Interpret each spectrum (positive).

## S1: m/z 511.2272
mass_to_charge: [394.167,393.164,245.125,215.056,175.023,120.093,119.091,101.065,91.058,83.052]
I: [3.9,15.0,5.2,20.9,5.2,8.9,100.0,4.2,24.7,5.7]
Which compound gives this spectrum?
Ion formula probably C29H36O6P+. A better scan would help confirm this. RT 692 s.

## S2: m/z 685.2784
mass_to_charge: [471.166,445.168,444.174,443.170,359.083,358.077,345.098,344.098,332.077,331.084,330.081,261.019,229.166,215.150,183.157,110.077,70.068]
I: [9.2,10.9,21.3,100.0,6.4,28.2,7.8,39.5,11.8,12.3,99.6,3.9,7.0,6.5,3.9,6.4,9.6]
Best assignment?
Tentative formulas, best first: C38H41N2O10+ (score 0.08, explains 82%). RT 659 s.

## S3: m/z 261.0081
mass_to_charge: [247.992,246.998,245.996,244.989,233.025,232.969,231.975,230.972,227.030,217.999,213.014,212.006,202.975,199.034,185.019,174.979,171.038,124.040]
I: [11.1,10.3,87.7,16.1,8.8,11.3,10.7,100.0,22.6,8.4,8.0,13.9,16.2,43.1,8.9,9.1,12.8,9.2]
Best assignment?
Composition C10H13O2S3+; not identified further. A better scan would help confirm this. Much of the strong signal is not assigned to this ion. RT 624 s.

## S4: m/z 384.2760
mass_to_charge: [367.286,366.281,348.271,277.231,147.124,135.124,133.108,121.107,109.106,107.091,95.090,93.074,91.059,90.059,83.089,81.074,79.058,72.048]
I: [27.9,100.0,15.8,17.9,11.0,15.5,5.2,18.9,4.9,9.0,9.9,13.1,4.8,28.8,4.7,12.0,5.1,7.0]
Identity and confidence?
Composition C21H38NO5+; not identified further. A better scan would help confirm this. Much of the strong signal is not assigned to this ion. RT 628 s.

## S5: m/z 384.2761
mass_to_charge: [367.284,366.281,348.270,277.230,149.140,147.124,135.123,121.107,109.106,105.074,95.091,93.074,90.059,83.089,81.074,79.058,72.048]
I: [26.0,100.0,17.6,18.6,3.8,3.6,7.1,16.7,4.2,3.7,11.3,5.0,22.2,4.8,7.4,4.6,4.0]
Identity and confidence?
Composition C21H38NO5+; not identified further. A better scan would help confirm this. Much of the strong signal is not assigned to this ion. RT 629 s.

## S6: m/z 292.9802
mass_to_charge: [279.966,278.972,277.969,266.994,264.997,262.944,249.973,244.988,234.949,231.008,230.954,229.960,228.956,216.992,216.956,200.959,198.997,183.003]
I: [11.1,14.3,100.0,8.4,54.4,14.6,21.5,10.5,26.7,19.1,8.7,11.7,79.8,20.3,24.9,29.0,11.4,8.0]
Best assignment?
Likely inorganic or metal-containing ion. RT 633 s.

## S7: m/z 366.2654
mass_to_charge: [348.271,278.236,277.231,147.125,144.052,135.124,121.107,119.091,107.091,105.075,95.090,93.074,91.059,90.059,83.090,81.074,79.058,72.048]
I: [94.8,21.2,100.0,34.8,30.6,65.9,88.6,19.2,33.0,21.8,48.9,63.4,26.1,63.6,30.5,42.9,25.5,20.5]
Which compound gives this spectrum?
Composition C21H36NO4+; not identified further. A better scan would help confirm this. Much of the strong signal is not assigned to this ion. RT 616 s.

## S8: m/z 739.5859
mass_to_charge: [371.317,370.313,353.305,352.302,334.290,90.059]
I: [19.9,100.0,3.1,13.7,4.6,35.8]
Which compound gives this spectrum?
Ion formula probably C42H79N2O8+. This ion alone may not settle the call. RT 634 s.

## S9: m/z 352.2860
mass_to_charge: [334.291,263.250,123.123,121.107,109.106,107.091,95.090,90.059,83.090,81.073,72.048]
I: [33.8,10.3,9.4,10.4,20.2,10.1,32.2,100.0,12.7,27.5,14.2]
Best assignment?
Composition C21H38NO3+; not identified further. A better scan would help confirm this. RT 632 s.

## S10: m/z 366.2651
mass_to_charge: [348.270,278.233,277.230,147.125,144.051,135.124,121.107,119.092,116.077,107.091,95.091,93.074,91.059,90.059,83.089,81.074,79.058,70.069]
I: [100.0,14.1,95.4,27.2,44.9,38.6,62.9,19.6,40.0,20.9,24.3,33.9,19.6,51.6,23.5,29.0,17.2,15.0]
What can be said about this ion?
Composition C21H36NO4+; not identified further. A better scan would help confirm this. Much of the strong signal is not assigned to this ion. RT 615 s.

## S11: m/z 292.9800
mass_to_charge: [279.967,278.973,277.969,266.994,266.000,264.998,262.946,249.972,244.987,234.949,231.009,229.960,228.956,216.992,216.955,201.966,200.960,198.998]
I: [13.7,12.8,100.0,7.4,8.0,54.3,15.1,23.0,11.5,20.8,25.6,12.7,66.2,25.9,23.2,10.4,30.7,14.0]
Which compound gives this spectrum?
Likely inorganic or metal-containing ion. RT 633 s.

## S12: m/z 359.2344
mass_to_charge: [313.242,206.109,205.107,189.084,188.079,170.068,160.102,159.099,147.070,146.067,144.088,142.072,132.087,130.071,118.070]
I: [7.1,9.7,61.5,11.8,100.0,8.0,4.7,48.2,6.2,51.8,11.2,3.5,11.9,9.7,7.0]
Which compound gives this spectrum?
Composition C21H31N2O3+; not identified further. A better scan would help confirm this. Much of the strong signal is not assigned to this ion. RT 661 s.

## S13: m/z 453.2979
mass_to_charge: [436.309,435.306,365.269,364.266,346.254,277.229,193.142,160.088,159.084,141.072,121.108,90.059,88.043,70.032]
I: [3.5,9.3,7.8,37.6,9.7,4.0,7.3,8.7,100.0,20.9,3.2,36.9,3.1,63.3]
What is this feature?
Ion formula probably C24H41N2O6+. A better scan would help confirm this. Much of the strong signal is not assigned to this ion. RT 668 s.

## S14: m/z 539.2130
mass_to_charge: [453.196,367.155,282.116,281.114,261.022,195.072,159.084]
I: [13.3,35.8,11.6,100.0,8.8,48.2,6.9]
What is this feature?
Ion formula probably C24H36NaO12+. A better scan would help confirm this. RT 619 s.

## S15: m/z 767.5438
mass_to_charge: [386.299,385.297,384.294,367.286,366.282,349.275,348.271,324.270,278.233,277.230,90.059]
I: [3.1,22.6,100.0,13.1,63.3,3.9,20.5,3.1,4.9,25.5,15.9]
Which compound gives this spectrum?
Ion formula probably C42H75N2O10+. A better scan would help confirm this. RT 615 s.

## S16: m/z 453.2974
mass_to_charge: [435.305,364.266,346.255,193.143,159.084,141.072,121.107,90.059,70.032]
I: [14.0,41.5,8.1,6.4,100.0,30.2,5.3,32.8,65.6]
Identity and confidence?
Composition C24H41N2O6+; not identified further. A better scan would help confirm this. Much of the strong signal is not assigned to this ion. RT 667 s.

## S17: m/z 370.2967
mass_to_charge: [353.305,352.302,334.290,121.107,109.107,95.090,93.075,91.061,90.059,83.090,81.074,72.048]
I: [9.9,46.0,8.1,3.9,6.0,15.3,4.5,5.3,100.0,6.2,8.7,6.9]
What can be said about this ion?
Ion formula probably C21H40NO4+. This ion alone may not settle the call. Much of the strong signal is not assigned to this ion. RT 628 s.

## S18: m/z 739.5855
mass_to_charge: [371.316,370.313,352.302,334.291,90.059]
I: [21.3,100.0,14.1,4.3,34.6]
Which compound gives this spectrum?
Ion formula probably C42H79N2O8+. This ion alone may not settle the call. RT 631 s.

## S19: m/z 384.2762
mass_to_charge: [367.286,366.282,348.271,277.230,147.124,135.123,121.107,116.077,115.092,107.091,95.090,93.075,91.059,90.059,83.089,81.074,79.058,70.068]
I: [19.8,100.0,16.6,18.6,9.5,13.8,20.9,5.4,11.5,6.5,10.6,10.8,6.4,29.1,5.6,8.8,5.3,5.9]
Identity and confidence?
Composition C21H38NO5+; not identified further. A better scan would help confirm this. Much of the strong signal is not assigned to this ion. RT 613 s.

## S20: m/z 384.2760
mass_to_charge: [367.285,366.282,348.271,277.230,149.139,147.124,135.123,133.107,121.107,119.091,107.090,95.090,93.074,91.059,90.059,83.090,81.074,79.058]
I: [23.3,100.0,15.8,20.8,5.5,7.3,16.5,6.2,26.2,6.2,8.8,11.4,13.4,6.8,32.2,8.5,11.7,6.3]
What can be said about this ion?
Composition C21H38NO5+; not identified further. A better scan would help confirm this. Much of the strong signal is not assigned to this ion. RT 626 s.

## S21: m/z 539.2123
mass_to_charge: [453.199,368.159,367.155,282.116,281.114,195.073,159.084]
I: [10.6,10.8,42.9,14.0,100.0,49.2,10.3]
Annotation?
Ion formula probably C24H36NaO12+. A better scan would help confirm this. RT 618 s.

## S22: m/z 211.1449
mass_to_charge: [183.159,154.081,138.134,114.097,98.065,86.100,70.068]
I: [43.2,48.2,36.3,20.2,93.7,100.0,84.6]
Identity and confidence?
Tentatively Cyclo(proline-leucine), CC(C)CC1NC(=O)C2CCCN2C1=O or a related isomer (C11H18N2O2, [M+H]+). RT 627 s.

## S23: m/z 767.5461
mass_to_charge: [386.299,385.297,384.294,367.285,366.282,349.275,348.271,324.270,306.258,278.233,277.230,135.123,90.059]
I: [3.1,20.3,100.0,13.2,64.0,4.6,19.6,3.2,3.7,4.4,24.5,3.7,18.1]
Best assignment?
Ion formula probably C42H75N2O10+. A better scan would help confirm this. RT 616 s.

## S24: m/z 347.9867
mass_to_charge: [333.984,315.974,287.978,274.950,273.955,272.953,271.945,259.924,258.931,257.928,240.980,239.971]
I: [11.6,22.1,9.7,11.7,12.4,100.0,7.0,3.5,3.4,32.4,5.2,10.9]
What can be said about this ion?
Likely inorganic or metal-containing ion. RT 669 s.

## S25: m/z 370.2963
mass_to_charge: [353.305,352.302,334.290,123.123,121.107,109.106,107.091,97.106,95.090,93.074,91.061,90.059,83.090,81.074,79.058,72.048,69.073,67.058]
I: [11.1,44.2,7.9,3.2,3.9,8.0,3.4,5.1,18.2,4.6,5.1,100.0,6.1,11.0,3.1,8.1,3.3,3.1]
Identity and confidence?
Ion formula probably C21H40NO4+. This ion alone may not settle the call. Much of the strong signal is not assigned to this ion. RT 629 s.

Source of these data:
Sample origin: Burkholderia
Instrument: impact
Run details: strain: Burkholderia cenocepacia J2315; extract: solid-phase extraction; medium: LB; genotype: wild type
Title: Burkholderia trimethoprim LB
Keywords: Burkholderia, Trimethoprim
Repository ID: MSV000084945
